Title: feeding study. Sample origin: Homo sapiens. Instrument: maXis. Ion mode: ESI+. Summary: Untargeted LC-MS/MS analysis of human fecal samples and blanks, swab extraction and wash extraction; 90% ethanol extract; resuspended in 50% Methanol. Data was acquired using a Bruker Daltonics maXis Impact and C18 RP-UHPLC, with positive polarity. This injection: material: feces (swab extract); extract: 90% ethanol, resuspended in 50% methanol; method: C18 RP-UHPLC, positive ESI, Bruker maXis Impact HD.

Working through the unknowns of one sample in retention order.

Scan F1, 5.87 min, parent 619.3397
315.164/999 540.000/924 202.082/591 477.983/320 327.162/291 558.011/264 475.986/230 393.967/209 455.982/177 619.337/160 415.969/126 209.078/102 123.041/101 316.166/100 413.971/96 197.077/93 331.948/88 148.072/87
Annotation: Tentatively Stercobilinogen, CCC1C(=O)NC(Cc2[nH]c(Cc3[nH]c(CC4NC(=O)C(C)C4CC)c(C)c3CCC(=O)O)c(CCC(=O)O)c2C)C1C (C33H48N4O6, [M+Na]+). Some main peaks are unassigned, so the spectrum may be mixed.

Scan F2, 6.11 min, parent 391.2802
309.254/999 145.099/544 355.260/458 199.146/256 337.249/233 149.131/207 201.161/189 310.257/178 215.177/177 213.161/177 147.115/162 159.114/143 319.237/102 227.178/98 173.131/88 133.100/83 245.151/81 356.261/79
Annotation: Likely formula C24H38O4 ([M+H]+, ion C24H39O4+). This scan alone may not settle the call.
Peak formulas, by exact mass: 133.100: C10H13+; 147.115: C11H15+; 149.131: C11H17+; 173.131: C13H17+; 199.146: C15H19+; 215.177: C16H23+; 227.178: C17H23+; 245.151: C16H21O2+; 309.254: C23H33+; 337.249: C24H33O+; 355.260: C24H35O2+
Possible structures for C24H38O4 [M+H]+ (probability): Apocholic acid, CC(CCC(=O)O)C1CCC2=C3CCC4CC(O)CCC4(C)C3CC(O)C21C (0.30); CC(CCC(=O)O)C1CCC2C3CCC4CCCCC4(C)C3C(=O)C(O)C12C (0.07); 3beta-Hydroxy-11-oxo-5beta-cholan-24-oic Acid, CC(CCC(=O)O)C1CCC2C3CCC4CC(O)CCC4(C)C3C(=O)CC12C (0.05); 3a,7k-chenodeoxy-cholic-acid, CC(CCC(=O)O)C1CCC2C3C(=O)CC4CC(O)CCC4(C)C3CCC12C (0.04); something else (0.54)

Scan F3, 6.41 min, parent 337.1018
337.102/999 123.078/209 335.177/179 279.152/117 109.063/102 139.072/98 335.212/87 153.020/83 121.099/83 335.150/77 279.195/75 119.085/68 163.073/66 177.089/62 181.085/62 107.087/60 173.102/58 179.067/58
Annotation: Best ion formula, uncertain: C14H14N6NaO3+.

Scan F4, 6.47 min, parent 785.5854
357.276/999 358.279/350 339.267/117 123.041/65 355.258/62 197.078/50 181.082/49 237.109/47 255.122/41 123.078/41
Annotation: Composition C48H81O8+; not identified further. This scan alone may not settle the call.
Peak formulas, by exact mass: 339.267: C24H35O+; 357.276: C24H37O2+

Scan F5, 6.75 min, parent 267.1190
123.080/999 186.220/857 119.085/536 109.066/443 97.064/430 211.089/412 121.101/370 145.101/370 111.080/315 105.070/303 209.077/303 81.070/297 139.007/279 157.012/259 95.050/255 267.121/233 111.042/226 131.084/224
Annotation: Fragments with one fitting formula: 105.070 C8H9+. No formula scored well. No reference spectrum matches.

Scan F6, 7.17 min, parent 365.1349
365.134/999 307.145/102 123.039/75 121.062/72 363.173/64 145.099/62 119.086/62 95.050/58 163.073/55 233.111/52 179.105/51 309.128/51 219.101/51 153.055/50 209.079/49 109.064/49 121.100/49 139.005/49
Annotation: Best ion formula, uncertain: C20H22NaO5+. This scan alone may not settle the call.

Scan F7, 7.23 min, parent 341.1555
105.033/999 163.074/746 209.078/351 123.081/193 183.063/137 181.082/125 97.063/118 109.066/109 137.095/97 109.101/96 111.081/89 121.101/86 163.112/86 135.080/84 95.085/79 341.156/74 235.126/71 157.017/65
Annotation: Best ion formula, uncertain: C15H26NaO7+. The call may need more than this one scan.
Peak formulas, by exact mass: 95.085: C7H11+; 105.033: C7H5O+; 109.066: C7H9O+; 109.101: C8H13+; 111.081: C7H11O+; 121.101: C9H13+; 135.080: C9H11O+; 163.112: C11H15O+; 341.156: precursor

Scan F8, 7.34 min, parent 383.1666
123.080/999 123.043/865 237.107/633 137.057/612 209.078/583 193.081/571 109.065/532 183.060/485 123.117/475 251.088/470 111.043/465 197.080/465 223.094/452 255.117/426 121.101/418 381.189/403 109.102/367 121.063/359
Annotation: Best ion formula, uncertain: C19H27O8+. This scan alone may not settle the call.
Peak formulas, by exact mass: 109.065: C7H9O+; 109.102: C8H13+; 111.043: C6H7O2+; 121.101: C9H13+; 123.117: C9H15+

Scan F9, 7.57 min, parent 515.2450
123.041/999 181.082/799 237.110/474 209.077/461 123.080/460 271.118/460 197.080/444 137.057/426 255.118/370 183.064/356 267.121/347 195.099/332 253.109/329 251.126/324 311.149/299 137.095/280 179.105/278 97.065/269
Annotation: Best ion formula, uncertain: C21H35N6O9+. The call may need more than this one scan.
Peak formulas, by exact mass: 97.065: C6H9O+

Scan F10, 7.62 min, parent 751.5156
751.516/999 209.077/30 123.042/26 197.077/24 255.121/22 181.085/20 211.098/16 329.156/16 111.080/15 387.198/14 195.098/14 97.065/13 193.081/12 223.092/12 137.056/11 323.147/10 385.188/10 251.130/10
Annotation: Best ion formula, uncertain: C37H76NaO13+. Another ion of the same compound would help confirm this.
Peak formulas, by exact mass: 97.065: C6H9O+; 211.098: C11H15O4+; 251.130: C14H19O4+; 385.188: C19H29O8+; 751.516: precursor

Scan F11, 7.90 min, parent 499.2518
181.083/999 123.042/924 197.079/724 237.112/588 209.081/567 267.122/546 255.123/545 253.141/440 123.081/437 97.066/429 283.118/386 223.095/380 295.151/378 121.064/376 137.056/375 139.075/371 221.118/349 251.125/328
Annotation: Ranked ion formulas (unconfirmed): C23H40NaO10+, score 0.12. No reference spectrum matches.

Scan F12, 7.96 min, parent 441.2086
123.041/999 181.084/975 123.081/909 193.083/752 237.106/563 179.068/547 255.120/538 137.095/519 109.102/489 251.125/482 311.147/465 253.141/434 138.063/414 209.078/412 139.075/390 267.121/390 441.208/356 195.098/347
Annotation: Best ion formula, uncertain: C20H34NaO9+. This scan alone may not settle the call.
Peak formulas, by exact mass: 109.102: C8H13+; 139.075: C8H11O2+; 193.083: C9H14NaO3+; 441.208: precursor

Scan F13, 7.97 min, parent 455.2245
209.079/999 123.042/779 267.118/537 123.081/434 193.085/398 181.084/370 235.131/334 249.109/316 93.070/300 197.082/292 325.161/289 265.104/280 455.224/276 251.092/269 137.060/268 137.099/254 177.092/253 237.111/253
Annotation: Likely formula C21H36O9 ([M+Na]+, ion C21H36NaO9+). This scan alone may not settle the call.
Peak formulas, by exact mass: 93.070: C7H9+; 177.092: C11H13O2+; 249.109: C12H18NaO4+; 265.104: C12H18NaO5+; 325.161: C15H26NaO6+; 455.224: precursor

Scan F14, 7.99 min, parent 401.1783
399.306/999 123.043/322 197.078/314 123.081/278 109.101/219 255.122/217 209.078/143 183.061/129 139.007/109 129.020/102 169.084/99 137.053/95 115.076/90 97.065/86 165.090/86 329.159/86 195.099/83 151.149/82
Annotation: Fragments with one fitting formula: 151.149 C11H19+. No formula scored well. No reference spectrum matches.

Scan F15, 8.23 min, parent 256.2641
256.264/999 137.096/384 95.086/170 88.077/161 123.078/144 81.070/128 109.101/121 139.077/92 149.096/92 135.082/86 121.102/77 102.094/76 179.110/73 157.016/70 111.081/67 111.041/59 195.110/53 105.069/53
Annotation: Likely formula C16H33NO ([M+H]+, ion C16H34NO+).

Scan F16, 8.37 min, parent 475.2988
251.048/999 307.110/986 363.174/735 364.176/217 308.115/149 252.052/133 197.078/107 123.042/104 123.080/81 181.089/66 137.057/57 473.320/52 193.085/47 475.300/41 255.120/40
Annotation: Likely formula C28H43O4P ([M+H]+, ion C28H44O4P+). Class: Organic phosphoric acids and derivatives.
Peak formulas, by exact mass: 307.110: C16H20O4P+; 363.174: C20H28O4P+; 475.300: precursor
Possible structures for C28H43O4P [M+H]+ (probability): bis(2,4-ditert-butylphenyl) hydrogen phosphate, CC(C)(C)c1ccc(OP(=O)(O)Oc2ccc(C(C)(C)C)cc2C(C)(C)C)c(C(C)(C)C)c1 (0.30); bis(2,6-ditert-butylphenyl) hydrogen phosphate, CC(C)(C)c1cccc(C(C)(C)C)c1OP(=O)(O)Oc1c(C(C)(C)C)cccc1C(C)(C)C (0.07); CC(C)(C)CC(C)(C)c1ccc(OP(=O)(O)Oc2ccc(C(C)(C)CC(C)(C)C)cc2)cc1 (0.04); bis(3,5-ditert-butylphenyl) hydrogen phosphate, CC(C)(C)c1cc(OP(=O)(O)Oc2cc(C(C)(C)C)cc(C(C)(C)C)c2)cc(C(C)(C)C)c1 (0.03); something else (0.56)

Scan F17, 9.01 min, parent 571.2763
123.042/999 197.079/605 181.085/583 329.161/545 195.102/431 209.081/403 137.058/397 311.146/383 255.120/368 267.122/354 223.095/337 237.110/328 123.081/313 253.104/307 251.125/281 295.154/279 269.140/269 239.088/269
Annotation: No formula scored well. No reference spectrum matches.

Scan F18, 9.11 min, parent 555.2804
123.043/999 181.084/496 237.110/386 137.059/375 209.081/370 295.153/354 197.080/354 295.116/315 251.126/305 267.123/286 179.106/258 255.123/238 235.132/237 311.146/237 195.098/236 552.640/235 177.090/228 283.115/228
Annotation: Ranked ion formulas (unconfirmed): C28H43O11+, score 0.26. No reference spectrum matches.

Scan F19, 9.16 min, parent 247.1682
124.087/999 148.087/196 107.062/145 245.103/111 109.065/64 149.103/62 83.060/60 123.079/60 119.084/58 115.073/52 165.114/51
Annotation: Best ion formula, uncertain: C12H19N6+.
Peak formulas, by exact mass: 83.060: C4H7N2+; 107.062: C6H7N2+; 124.087: C6H10N3+; 148.087: C8H10N3+; 165.114: C8H13N4+

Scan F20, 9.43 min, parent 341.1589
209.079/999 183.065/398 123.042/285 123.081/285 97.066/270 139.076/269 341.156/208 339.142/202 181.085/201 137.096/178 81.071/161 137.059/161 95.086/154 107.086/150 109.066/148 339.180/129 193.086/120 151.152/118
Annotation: Best ion formula, uncertain: C15H26NaO7+. This scan alone may not settle the call.
Peak formulas, by exact mass: 81.071: C6H9+; 95.086: C7H11+; 97.066: C6H9O+; 107.086: C8H11+; 109.066: C7H9O+; 137.096: C9H13O+; 139.076: C8H11O2+; 341.156: precursor

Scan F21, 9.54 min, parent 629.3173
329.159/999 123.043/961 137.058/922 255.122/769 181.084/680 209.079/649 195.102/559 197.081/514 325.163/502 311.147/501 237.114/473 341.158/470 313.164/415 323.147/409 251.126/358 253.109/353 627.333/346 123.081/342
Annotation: Ranked ion formulas (unconfirmed): C31H49O13+, score 0.15. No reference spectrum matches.

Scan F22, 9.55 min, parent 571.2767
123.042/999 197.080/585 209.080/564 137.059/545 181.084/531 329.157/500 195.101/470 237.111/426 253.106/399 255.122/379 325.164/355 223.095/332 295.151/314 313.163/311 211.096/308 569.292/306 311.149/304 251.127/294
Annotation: No formula scored well. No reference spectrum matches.

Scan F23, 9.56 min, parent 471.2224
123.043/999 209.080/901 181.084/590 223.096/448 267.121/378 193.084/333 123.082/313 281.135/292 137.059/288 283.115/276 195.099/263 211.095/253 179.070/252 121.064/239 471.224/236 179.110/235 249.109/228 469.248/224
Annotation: No formula scored well. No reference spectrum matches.

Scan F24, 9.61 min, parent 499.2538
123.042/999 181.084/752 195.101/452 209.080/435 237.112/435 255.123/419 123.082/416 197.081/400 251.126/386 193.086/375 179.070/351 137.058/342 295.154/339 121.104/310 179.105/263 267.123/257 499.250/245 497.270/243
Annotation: Best ion formula, uncertain: C23H40NaO10+.
Peak formulas, by exact mass: 193.086: C11H13O3+; 499.250: precursor

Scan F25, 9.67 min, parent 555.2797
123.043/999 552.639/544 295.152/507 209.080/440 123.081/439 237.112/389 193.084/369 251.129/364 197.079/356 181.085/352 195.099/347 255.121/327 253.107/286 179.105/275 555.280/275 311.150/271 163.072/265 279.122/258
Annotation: No formula scored well. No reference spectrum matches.
